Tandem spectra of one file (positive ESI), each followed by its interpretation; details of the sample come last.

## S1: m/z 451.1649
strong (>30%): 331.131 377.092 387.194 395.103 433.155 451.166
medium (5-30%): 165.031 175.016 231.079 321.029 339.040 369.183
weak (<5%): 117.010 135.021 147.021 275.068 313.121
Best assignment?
Precursor loses H2O to 433.155, C4H8 to 395.103. Ranked ion formulas (unconfirmed): C21H28N2O7P+ (score 0.22, explains 100%). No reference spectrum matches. Retention time: 313 s.

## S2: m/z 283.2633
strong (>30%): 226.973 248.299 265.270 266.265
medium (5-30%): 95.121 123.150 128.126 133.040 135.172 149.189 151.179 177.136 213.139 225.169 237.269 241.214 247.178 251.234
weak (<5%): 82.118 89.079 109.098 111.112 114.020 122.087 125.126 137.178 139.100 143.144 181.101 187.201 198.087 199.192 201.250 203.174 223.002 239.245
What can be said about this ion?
Best ion formula, uncertain: C18H35O2+. Retention time: 537 s.

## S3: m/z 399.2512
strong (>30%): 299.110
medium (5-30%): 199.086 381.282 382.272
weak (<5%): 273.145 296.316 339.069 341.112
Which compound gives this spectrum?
The ion is C18H40O7P+. This scan alone may not settle the call. Much of the strong signal is not assigned to this ion. Retention time: 424 s.

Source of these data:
Source: Homo sapiens
MS platform: LTQ Velos ETD
Method: LC-MS/MS lipidomics, positive mode
Material: cerebrospinal fluid
Clinical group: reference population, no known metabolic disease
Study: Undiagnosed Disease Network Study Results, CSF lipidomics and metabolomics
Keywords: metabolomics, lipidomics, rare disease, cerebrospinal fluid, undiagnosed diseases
